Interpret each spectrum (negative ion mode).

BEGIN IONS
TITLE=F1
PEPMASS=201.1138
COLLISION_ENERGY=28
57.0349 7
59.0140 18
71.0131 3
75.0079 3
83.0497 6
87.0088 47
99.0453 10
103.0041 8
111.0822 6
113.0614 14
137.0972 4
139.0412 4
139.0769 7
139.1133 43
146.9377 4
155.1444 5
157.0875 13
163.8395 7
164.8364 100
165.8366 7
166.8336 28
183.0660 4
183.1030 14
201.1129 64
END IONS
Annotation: Composition C10H17O4-; not identified further. Confidence 0.97. The spectrum may be mixed. RT 666 s.
Assigned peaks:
201.1129 C10H17O4- (precursor)
183.1030 C10H15O3- loss of H2O
157.0875 C8H13O3- loss of C2H4O
139.1133 C9H15O- loss of CH2O3
139.0769 C8H11O2- loss of C2H6O2
139.0412 C7H7O3- loss of C3H10O
137.0972 C9H13O- loss of CH2O2 + H2O
113.0614 C6H9O2- loss of C4H8O2
111.0822 C7H11O- loss of C3H6O3
103.0041 C3H3O4- loss of C7H14
99.0453 C5H7O2-
87.0088 C3H3O3-
83.0497 C5H7O-
59.0140 C2H3O2-
57.0349 C3H5O-

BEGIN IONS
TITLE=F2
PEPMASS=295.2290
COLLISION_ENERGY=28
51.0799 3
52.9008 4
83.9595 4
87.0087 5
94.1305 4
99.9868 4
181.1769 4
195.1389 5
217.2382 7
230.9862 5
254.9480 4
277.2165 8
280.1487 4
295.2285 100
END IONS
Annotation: Ion formula probably C18H31O3-. RT 667 s.

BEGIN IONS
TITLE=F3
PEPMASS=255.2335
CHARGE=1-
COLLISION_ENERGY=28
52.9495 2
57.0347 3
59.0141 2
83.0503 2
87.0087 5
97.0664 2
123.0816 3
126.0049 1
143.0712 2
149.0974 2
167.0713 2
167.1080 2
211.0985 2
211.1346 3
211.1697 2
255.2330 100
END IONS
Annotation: Composition C16H31O2-; not identified further. Possibly formed in the source. RT 668 s.

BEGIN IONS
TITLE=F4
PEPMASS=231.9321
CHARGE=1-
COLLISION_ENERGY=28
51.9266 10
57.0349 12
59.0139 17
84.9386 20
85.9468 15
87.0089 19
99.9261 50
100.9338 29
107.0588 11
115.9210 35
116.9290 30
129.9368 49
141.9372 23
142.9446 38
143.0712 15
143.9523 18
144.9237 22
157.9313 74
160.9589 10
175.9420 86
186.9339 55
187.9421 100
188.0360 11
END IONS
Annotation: Reads as inorganic or metal-containing ion. Confidence 0.80. RT 669 s.

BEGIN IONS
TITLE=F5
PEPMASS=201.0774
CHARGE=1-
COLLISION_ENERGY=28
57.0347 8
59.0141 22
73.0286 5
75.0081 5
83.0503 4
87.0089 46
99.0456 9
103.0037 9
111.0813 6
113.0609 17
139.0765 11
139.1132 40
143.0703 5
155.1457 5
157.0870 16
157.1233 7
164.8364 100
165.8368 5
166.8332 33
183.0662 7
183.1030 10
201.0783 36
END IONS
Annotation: Ion formula probably C9H13O5-. This spectrum alone may not be enough to confirm it. The spectrum may be mixed. RT 671 s.

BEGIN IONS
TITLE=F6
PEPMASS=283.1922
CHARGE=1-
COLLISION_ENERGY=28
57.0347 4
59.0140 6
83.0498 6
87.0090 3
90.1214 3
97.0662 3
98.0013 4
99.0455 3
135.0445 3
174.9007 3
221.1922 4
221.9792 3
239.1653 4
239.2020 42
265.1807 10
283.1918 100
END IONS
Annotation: C16H27O4-; most likely C16H28O4 as [M-H]-. No structure assigned. Confidence 0.89. The spectrum may be mixed. RT 674 s.
Assigned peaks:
283.1918 C16H27O4- (precursor)
265.1807 C16H25O3- loss of H2O
239.2020 C15H27O2- loss of CO2
239.1653 C14H23O3- loss of C2H4O
221.1922 C15H25O- loss of CH2O3
135.0445 C8H7O2-
99.0455 C5H7O2-
97.0662 C6H9O-
87.0090 C3H3O3-
83.0498 C5H7O-
59.0140 C2H3O2-
57.0347 C3H5O-

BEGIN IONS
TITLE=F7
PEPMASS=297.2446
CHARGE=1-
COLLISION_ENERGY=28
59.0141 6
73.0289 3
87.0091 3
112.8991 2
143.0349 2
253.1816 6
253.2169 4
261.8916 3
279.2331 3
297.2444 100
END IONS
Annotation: Ion formula probably C18H33O3-. Confidence 0.58. The spectrum may be mixed. RT 679 s.
Assigned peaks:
297.2444 C18H33O3- (precursor)
279.2331 C18H31O2- loss of H2O
253.2169 C16H29O2- loss of C2H4O
253.1816 C15H25O3- loss of C3H8
87.0091 C3H3O3-
73.0289 C3H5O2-
59.0141 C2H3O2-

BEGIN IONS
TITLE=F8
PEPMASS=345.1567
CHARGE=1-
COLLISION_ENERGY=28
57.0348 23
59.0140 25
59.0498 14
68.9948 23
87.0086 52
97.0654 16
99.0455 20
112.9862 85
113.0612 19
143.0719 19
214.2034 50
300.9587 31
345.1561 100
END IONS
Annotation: Likely magnesium adduct ion: MgC15H28NO4Cl-. Confidence 0.52. The spectrum may be mixed. RT 680 s.

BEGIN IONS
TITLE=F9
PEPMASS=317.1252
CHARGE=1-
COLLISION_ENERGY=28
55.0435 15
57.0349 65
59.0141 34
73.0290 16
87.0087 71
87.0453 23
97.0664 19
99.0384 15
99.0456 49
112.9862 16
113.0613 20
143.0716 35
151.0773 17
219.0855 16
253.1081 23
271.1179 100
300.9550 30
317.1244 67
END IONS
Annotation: Composition C14H21O8-; not identified further. Confidence 0.94. RT 682 s.
Assigned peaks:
317.1244 C14H21O8- (precursor)
253.1081 C13H17O5- loss of CH2O2 + H2O
151.0773 C9H11O2-
143.0716 C7H11O3-
113.0613 C6H9O2-
99.0456 C5H7O2-
97.0664 C6H9O-
87.0453 C4H7O2-
87.0087 C3H3O3-
73.0290 C3H5O2-
59.0141 C2H3O2-
57.0349 C3H5O-

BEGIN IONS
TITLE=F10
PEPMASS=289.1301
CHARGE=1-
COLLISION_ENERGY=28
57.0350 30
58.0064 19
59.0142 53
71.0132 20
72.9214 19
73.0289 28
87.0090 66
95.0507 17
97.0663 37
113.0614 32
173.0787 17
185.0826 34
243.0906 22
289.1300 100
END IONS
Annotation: Ion formula probably C13H21O7-. Confidence 0.73. RT 682 s.
Assigned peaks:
289.1300 C13H21O7- (precursor)
185.0826 C9H13O4-
113.0614 C6H9O2-
97.0663 C6H9O-
95.0507 C6H7O-
87.0090 C3H3O3-
73.0289 C3H5O2-
71.0132 C3H3O2-
59.0142 C2H3O2-
57.0350 C3H5O-

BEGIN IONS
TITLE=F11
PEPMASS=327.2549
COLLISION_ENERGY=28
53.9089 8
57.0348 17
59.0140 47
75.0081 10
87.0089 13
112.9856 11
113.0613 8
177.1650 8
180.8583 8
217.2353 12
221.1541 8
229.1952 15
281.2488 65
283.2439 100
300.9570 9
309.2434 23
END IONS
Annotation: Composition C19H35O4-; not identified further. Confidence 1.00. The spectrum may be mixed. RT 684 s.
Assigned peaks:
309.2434 C19H33O3- loss of H2O
281.2488 C18H33O2- loss of CH2O2
177.1650 C13H21-
113.0613 C6H9O2-
87.0089 C3H3O3-
75.0081 C2H3O3-
59.0140 C2H3O2-
57.0348 C3H5O-

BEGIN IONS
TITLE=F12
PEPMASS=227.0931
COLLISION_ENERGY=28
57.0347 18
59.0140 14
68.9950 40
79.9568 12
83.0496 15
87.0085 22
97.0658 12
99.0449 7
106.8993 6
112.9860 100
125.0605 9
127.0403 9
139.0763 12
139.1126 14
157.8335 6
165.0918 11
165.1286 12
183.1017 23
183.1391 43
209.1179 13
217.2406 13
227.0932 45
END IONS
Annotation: Ion formula probably C11H15O5-. The spectrum may be mixed. RT 685 s.

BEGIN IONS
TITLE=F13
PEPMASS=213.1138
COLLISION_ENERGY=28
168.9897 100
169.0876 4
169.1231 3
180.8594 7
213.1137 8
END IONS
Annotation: Ion formula probably C11H17O4-. This spectrum alone may not be enough to confirm it. Some main peaks are unassigned, so the spectrum may be mixed. The spectrum may be mixed. RT 686 s.

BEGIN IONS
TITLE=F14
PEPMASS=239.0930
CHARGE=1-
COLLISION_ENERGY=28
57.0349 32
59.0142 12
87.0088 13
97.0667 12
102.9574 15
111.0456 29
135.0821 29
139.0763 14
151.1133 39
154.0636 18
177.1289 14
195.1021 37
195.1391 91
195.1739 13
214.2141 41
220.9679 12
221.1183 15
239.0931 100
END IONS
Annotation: C12H15O5-; most likely C12H16O5 as [M-H]-. No structure assigned. Confidence 0.75. RT 689 s.
Possible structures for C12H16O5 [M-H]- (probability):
CMPF, CCCc1oc(CCC(=O)O)c(C(=O)O)c1C (0.28)
3,4-dimethyl-5-carboxyethyl-2-furanpropanoic acid, Cc1c(CCC(=O)O)oc(CCC(=O)O)c1C (0.04)
other (0.68)
Assigned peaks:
239.0931 C12H15O5- (precursor)
195.1021 C11H15O3- loss of CO2
154.0636 C8H10O3-•
151.1133 C10H15O- loss of C2O4
139.0763 C8H11O2-
135.0821 C9H11O-
111.0456 C6H7O2-
97.0667 C6H9O-
87.0088 C3H3O3-
59.0142 C2H3O2-
57.0349 C3H5O-

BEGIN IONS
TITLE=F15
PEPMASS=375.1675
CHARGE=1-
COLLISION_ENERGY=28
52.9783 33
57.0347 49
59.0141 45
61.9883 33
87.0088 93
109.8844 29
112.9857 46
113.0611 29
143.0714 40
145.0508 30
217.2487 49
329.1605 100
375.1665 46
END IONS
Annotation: Ion formula probably C17H27O9-. This scan alone may not settle the call. Confidence 0.77. The spectrum may be mixed. RT 689 s.
Assigned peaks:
375.1665 C17H27O9- (precursor)
329.1605 C16H25O7- loss of CH2O2
145.0508 C6H9O4-
143.0714 C7H11O3-
113.0611 C6H9O2-
87.0088 C3H3O3-
59.0141 C2H3O2-
57.0347 C3H5O-

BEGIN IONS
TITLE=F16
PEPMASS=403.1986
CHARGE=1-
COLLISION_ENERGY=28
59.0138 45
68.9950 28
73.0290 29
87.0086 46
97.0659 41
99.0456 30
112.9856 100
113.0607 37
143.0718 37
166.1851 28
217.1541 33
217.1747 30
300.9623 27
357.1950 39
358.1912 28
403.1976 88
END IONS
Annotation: Ion formula probably C19H31O9-. This spectrum alone may not be enough to confirm it. The spectrum may be mixed. RT 690 s.

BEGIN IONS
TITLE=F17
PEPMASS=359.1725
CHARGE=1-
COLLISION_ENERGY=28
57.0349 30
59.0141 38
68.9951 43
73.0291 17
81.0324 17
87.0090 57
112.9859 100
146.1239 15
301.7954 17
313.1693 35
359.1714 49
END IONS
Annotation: Small ions: 87.0090 C3H3O3-, 73.0291 C3H5O2-, 59.0141 C2H3O2-, 57.0349 C3H5O-. The spectrum may be mixed. RT 691 s.

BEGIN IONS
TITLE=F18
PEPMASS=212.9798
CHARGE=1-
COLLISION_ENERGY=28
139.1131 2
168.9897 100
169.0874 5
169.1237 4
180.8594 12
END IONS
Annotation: Tentatively PFBA, O=C(O)C(F)(F)C(F)(F)C(F)(F)F (C4HF7O2, [M-H]-). Likely class: Alkyl halides. Confidence 0.58. RT 692 s.
Possible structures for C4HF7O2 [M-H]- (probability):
PFBA, O=C(O)C(F)(F)C(F)(F)C(F)(F)F (0.58)
other (0.42)
Assigned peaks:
168.9897 C3F7- loss of CO2

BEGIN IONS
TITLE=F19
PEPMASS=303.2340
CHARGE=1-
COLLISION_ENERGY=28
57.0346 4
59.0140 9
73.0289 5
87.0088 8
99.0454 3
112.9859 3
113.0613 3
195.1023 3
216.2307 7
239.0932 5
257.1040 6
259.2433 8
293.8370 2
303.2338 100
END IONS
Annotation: Composition C20H31O2-; not identified further. This scan alone may not settle the call. RT 695 s.

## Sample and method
Organism or sample type: Mus musculus
Acquired on: Thermo Q Exactive HF hybrid Orbitrap
Run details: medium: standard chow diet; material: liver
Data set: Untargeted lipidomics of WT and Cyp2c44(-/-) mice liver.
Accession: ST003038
